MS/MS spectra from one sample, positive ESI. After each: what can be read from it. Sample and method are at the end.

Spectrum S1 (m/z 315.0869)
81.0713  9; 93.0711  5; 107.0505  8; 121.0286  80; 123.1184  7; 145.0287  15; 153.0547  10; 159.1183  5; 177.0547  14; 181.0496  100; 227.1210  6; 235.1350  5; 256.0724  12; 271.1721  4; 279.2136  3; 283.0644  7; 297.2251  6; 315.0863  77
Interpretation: Ion C17H15O6+, likely [M+H]+ of C17H14O6; structure open. RT 3.3 min.
Peak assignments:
  m/z 315.0863 C17H15O6+ (precursor)
  m/z 256.0724 C15H12O4+•
  m/z 181.0496 C9H9O4+
  m/z 177.0547 C10H9O3+
  m/z 153.0547 C8H9O3+
  m/z 145.0287 C9H5O2+
  m/z 121.0286 C7H5O2+

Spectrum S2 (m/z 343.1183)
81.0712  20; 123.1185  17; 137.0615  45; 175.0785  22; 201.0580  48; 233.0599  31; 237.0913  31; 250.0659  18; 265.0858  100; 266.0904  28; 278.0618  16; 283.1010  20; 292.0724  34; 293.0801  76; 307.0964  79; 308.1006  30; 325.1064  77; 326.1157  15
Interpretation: Ion C19H19O6+, likely [M+H]+ of C19H18O6; structure open. RT 3.3 min.
Peak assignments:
  m/z 326.1157 C19H18O5+•
  m/z 325.1064 C19H17O5+ (loss of H2O)
  m/z 307.0964 C19H15O4+ (loss of 2 H2O)
  m/z 293.0801 C18H13O4+ (loss of CH6O2)
  m/z 292.0724 C18H12O4+•
  m/z 265.0858 C17H13O3+ (loss of C2H6O3)
  m/z 237.0913 C16H13O2+
  m/z 233.0599 C16H9O2+
Possible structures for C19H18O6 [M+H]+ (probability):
  Decarboxylated 8,5'-diferulic acid, COc1cc(C=Cc2cc(C=CC(=O)O)cc(OC)c2O)ccc1O, p=0.10
  COc1cc(C=Cc2cc(O)c(OC)cc2C=CC(=O)O)ccc1O, p=0.04
  something else, p=0.86

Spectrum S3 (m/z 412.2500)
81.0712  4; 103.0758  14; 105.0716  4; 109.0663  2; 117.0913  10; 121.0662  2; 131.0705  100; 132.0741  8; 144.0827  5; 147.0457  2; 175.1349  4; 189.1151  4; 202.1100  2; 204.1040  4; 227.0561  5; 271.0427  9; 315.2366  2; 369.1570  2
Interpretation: Fragments with one fitting formula: 117.0913 C6H13O2+, 103.0758 C5H11O2+. RT 3.3 min.

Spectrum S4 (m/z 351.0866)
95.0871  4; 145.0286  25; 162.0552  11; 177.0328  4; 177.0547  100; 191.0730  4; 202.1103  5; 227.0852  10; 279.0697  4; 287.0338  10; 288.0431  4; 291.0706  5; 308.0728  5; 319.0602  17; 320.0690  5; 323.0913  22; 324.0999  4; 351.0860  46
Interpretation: Tentative composition C20H15O6+. RT 3.2 min.
Peak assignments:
  m/z 351.0860 C20H15O6+ (precursor)
  m/z 323.0913 C19H15O5+ (loss of CO)
  m/z 319.0602 C19H11O5+ (loss of CH4O)
  m/z 227.0852 C18H11+
  m/z 177.0547 C10H9O3+
  m/z 145.0286 C9H5O2+

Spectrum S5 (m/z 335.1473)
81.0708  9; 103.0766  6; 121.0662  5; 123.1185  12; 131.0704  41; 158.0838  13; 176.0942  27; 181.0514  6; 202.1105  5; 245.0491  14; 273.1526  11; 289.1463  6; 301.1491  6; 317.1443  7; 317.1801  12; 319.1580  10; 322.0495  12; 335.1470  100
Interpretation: Fragments with one fitting formula: 81.0708 C6H9+. RT 3.1 min.

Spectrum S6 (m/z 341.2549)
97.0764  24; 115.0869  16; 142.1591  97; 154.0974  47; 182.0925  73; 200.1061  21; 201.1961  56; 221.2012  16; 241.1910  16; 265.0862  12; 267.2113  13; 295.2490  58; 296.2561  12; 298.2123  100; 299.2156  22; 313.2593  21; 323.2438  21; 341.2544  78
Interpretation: Candidate ion formulas, none certain: C17H33N4O3+, score 0.89. If right, neutral C17H32N4O3, [M+H]+. Assuming C17H33N4O3+: main product ions: 323.2438 C17H31N4O2+, 313.2593 C16H33N4O2+, 298.2123 C15H28N3O3+, 295.2490 C16H31N4O+, 241.1910 C13H25N2O2+, 221.2012 C14H25N2+, 201.1961 C11H25N2O+, 182.0925 C8H12N3O2+, 154.0974 C7H12N3O+, 142.1591 C9H20N+, 115.0869 C5H11N2O+, 97.0764 C5H9N2+. RT 3.2 min.

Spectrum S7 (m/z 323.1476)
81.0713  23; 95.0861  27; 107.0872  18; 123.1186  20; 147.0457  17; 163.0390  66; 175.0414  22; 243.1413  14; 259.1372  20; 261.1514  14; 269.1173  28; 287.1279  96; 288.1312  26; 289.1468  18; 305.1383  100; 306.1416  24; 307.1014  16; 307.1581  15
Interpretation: Losses from the precursor: H2O to 305.1383, 2 H2O to 287.1279, 3 H2O to 269.1173. Fragments with one fitting formula: 95.0861 C7H11+. RT 3.2 min.

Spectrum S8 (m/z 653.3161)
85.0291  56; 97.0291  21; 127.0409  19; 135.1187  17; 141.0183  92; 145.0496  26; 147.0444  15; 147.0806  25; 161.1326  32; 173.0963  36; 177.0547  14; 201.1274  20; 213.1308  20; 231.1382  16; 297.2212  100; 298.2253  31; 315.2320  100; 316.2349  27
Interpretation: Tentative composition C33H49O13+. RT 3.4 min.
Peak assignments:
  m/z 315.2320 C21H31O2+
  m/z 297.2212 C21H29O+
  m/z 231.1382 C15H19O2+
  m/z 201.1274 C14H17O+
  m/z 177.0547 C10H9O3+
  m/z 173.0963 C12H13O+
  m/z 161.1326 C12H17+
  m/z 147.0806 C10H11O+
  m/z 147.0444 C9H7O2+
  m/z 145.0496 C6H9O4+
  m/z 141.0183 C6H5O4+
  m/z 97.0291 C5H5O2+
  m/z 85.0291 C4H5O2+

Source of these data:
Organism or sample type: Zea mays
Instrument: Q-Exactive
Health: healthy
Method: Q-Exactive LC-MS/MS
Data set: 3D-Maize I
Tags: Maize, Metabolomics, LC-MS/MS
